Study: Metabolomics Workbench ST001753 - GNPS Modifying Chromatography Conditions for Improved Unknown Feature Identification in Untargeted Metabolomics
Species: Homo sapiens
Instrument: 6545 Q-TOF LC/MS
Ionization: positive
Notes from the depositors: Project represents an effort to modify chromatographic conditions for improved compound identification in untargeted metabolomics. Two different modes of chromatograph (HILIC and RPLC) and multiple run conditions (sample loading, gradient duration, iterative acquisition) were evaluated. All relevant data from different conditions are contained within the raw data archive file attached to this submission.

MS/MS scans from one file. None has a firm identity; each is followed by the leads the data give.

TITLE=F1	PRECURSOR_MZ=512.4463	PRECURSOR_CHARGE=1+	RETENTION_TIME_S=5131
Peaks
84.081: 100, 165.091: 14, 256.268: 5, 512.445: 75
Tentative formulas, best first: C34H58NO2+, score 0.79. The first would be C34H57NO2 as [M+H]+. If C34H58NO2+: assigned ions: 165.091 C10H13O2+, 84.081 C5H10N+.

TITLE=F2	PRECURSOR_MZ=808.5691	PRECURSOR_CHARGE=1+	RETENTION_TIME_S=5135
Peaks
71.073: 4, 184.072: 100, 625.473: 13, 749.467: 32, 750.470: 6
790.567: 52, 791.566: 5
Best ion formula, uncertain: C42H83NO11P+. Class: Glycerophospholipids.
Structure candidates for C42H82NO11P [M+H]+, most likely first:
- CCCCCCCCCCCCCCCC(=O)OCC(COP(=O)([O-])OCC[N+](C)(C)C)OC(=O)CCCCCCCC1OOC(CCCCCCCC)O1 (0.45)
- none of these (0.55)
Assigned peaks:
- 184.072 C5H15NO4P+

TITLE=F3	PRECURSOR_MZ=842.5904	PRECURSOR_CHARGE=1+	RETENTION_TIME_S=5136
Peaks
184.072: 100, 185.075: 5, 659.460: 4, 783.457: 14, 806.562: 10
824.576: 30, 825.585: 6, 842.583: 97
Best ion formula, uncertain: C46H85NO10P+.
Assigned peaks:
- 184.072 C5H15NO4P+
- 659.460 C36H68O8P+
- 806.562 C46H81NO8P+ (2 H2O lost)
- 824.576 C46H83NO9P+ (H2O lost)
- 842.583 C46H85NO10P+ precursor

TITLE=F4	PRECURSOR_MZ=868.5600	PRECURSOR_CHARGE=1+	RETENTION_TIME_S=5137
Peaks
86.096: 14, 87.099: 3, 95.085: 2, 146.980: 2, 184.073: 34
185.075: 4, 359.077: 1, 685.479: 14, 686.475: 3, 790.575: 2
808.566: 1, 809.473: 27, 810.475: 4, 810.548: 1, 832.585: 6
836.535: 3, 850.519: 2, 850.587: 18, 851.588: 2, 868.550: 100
Losses from the precursor: HCl to 832.585. Fragments with one fitting formula: 86.096 C5H12N+.

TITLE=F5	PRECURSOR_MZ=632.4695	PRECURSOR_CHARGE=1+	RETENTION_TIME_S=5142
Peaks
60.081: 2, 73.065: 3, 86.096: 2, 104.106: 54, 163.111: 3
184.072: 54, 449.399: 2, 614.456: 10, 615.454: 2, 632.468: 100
Tentatively the lipid LPC 26:2 (C34H66NO7P, [M+H]+).
Assigned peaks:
- 60.081 C3H10N+
- 73.065 C4H9O+
- 86.096 C5H12N+
- 104.106 C5H14NO+
- 163.111 C11H15O+
- 184.072 C5H15NO4P+
- 449.399 C29H53O3+
- 614.456 C34H65NO6P+ (H2O lost)
- 632.468 C34H67NO7P+ precursor

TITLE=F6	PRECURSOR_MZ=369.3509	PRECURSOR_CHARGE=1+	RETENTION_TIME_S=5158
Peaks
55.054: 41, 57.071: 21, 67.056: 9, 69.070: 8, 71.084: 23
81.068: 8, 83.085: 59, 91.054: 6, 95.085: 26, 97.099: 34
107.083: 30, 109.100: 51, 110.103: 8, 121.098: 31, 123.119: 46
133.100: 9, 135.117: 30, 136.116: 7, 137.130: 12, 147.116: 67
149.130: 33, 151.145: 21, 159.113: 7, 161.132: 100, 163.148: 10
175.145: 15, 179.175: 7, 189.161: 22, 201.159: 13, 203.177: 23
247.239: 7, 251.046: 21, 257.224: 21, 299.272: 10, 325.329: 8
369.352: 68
Tentatively 5-beta-cholestan-3-beta,6-beta-diol, CC(C)CCCC(C)C1CCC2C3CC(O)C4CC(O)CCC4(C)C3CCC12C or a related isomer (C27H48O2, [M+H-2H2O]+). Class: Steroids and steroid derivatives.
Structure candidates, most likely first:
- Cholesterol, CC(C)CCCC(C)C1CCC2C3CC=C4CC(O)CCC4(C)C3CCC12C as [M+H-H2O]+ (0.30)
- 5-beta-cholestan-3-beta,6-beta-diol, CC(C)CCCC(C)C1CCC2C3CC(O)C4CC(O)CCC4(C)C3CCC12C as [M+H-2H2O]+ (0.05)
- none of these (0.65)
Assigned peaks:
- 55.054 C4H7+
- 57.071 C4H9+
- 69.070 C5H9+
- 71.084 C5H11+
- 81.068 C6H9+
- 83.085 C6H11+
- 91.054 C7H7+
- 95.085 C7H11+
- 133.100 C10H13+
- 135.117 C10H15+
- 147.116 C11H15+
- 161.132 C12H17+
- 163.148 C12H19+
- 203.177 C15H23+
- 257.224 C19H29+
- 299.272 C22H35+ (C5H10 lost)
- 369.352 C27H45+ precursor

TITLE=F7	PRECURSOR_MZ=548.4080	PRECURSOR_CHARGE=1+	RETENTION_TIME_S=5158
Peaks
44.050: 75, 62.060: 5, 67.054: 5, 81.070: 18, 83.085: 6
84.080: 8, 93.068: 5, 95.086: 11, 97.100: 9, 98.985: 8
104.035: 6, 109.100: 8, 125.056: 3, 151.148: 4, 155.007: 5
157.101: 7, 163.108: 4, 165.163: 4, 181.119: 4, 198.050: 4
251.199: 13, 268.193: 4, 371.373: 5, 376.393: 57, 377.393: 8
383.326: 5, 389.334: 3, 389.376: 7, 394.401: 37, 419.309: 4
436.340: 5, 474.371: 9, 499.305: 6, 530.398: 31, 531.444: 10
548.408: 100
Likely the lipid LPE O-24:2 (C29H58NO6P, [M+H]+).
Assigned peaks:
- 44.050 C2H6N+
- 62.060 C2H8NO+
- 67.054 C5H7+
- 81.070 C6H9+
- 83.085 C6H11+
- 84.080 C5H10N+
- 95.086 C7H11+
- 97.100 C7H13+
- 98.985 H4O4P+
- 104.035 C3H6NO3+
- 109.100 C8H13+
- 151.148 C11H19+
- 157.101 C12H13+
- 165.163 C12H21+
- 251.199 C16H27O2+
- 376.393 C26H50N+
- 389.376 C27H49O+
- 394.401 C26H52NO+
- 474.371 C26H53NO4P+ (C3H6O2 lost)
- 530.398 C29H57NO5P+ (H2O lost)
- 548.408 C29H59NO6P+ precursor

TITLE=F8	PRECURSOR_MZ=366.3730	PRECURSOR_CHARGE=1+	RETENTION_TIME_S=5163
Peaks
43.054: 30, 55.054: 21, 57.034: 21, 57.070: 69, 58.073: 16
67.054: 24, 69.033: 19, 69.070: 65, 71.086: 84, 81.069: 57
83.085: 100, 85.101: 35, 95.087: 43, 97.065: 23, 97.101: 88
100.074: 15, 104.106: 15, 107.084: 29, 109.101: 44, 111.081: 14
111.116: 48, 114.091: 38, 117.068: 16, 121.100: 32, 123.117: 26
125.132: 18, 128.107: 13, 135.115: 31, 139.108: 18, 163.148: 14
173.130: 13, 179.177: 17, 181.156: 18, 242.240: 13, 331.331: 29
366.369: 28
C24H48NO+; most likely C24H47NO as [M+H]+. No structure assigned. Class: Fatty Acyls.
Assigned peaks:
- 43.054 C3H7+
- 55.054 C4H7+
- 57.034 C3H5O+
- 57.070 C4H9+
- 67.054 C5H7+
- 69.033 C4H5O+
- 69.070 C5H9+
- 71.086 C5H11+
- 81.069 C6H9+
- 83.085 C6H11+
- 85.101 C6H13+
- 95.087 C7H11+
- 97.065 C6H9O+
- 97.101 C7H13+
- 104.106 C5H14NO+
- 107.084 C8H11+
- 109.101 C8H13+
- 111.081 C7H11O+
- 111.116 C8H15+
- 114.091 C6H12NO+
- 121.100 C9H13+
- 123.117 C9H15+
- 125.132 C9H17+
- 128.107 C7H14NO+
- 163.148 C12H19+
- 366.369 C24H48NO+ precursor

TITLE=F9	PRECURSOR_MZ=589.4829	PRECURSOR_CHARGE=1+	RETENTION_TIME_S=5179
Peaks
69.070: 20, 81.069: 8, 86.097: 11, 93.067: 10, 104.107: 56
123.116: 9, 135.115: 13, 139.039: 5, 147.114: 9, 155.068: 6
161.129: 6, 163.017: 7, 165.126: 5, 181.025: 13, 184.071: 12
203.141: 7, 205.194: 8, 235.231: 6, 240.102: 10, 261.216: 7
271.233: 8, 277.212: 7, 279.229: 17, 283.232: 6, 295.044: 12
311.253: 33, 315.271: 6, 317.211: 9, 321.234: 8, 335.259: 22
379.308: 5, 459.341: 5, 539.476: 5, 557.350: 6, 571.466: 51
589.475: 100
Fragments with one fitting formula: 123.116 C9H15+, 104.107 C5H14NO+, 86.097 C5H12N+, 69.070 C5H9+.

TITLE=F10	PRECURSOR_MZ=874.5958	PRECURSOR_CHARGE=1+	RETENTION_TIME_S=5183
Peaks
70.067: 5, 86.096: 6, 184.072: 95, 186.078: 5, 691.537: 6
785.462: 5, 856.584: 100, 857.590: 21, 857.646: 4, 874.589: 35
Tentatively the lipid PC 42:8;O (C50H84NO9P, [M+H]+).
Assigned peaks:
- 86.096 C5H12N+
- 184.072 C5H15NO4P+
- 856.584 C50H83NO8P+ (H2O lost)
- 874.589 C50H85NO9P+ precursor

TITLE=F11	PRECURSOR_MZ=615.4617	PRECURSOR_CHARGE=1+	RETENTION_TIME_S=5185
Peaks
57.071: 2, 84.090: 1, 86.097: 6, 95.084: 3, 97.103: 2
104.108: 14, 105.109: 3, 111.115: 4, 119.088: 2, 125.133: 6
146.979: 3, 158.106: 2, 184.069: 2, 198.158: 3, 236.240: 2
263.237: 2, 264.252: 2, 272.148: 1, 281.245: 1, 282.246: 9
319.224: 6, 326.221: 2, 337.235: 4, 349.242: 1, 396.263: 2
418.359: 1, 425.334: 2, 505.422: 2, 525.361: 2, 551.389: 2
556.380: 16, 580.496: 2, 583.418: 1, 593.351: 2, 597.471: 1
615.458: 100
Fragments with one fitting formula: 125.133 C9H17+, 104.108 C5H14NO+, 86.097 C5H12N+, 57.071 C4H9+.

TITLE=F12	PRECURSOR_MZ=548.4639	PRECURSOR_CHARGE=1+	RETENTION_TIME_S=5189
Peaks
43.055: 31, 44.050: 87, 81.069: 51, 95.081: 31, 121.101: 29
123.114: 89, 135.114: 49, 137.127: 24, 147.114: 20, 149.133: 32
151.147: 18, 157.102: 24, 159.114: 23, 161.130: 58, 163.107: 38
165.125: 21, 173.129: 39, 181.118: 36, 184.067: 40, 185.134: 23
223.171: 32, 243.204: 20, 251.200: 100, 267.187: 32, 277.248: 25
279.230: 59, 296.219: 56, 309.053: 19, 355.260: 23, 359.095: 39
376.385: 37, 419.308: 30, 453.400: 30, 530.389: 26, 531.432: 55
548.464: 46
Best ion formula, uncertain: C34H62NO4+.

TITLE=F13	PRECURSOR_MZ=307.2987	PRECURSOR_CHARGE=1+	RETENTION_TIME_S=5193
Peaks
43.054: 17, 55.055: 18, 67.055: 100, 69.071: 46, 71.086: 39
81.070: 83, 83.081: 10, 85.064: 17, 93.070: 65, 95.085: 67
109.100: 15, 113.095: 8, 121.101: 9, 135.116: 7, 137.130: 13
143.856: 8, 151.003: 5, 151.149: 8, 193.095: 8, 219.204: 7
Best ion formula, uncertain: C21H39O+.
Structure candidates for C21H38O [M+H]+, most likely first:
- 2-[(10Z,13Z)-nonadeca-10,13-dienyl]oxirane, CCCCCC=CCC=CCCCCCCCCCC1CO1 (0.09)
- 2-pentyl-3-[(2Z,4E)-tetradeca-2,4-dienyl]oxirane, CCCCCCCCCC=CC=CCC1OC1CCCCC (0.08)
- none of these (0.83)
Assigned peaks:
- 43.054 C3H7+
- 55.055 C4H7+
- 67.055 C5H7+
- 71.086 C5H11+
- 81.070 C6H9+
- 85.064 C5H9O+
- 93.070 C7H9+
- 95.085 C7H11+
- 109.100 C8H13+
- 113.095 C7H13O+
- 121.101 C9H13+
- 135.116 C10H15+
- 151.149 C11H19+

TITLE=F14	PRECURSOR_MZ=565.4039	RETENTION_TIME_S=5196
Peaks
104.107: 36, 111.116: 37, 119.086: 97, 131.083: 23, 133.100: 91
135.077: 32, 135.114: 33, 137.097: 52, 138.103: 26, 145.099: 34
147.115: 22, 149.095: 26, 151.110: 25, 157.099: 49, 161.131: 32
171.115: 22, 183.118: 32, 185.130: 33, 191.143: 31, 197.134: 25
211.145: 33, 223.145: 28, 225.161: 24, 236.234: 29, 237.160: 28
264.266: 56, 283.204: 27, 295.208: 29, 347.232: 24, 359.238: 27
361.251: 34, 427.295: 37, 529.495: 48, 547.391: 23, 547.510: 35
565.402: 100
Best ion formula, uncertain: C40H53O2+.

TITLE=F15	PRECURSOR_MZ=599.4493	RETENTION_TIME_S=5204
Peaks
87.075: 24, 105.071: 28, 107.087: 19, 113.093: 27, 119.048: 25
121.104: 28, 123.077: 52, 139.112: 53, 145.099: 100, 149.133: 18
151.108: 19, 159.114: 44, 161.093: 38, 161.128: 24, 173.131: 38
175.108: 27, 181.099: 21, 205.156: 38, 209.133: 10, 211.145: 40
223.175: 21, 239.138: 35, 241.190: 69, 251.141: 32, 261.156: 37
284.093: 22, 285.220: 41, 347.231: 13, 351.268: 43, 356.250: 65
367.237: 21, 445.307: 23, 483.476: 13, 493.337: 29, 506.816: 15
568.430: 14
Fragments with one fitting formula: 149.133 C11H17+, 107.087 C8H11+.

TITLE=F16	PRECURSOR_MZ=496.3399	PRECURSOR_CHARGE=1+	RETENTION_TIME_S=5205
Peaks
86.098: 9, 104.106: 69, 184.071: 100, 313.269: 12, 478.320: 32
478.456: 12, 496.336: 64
Composition C24H51NO7P+; not identified further. A better scan would help confirm this.
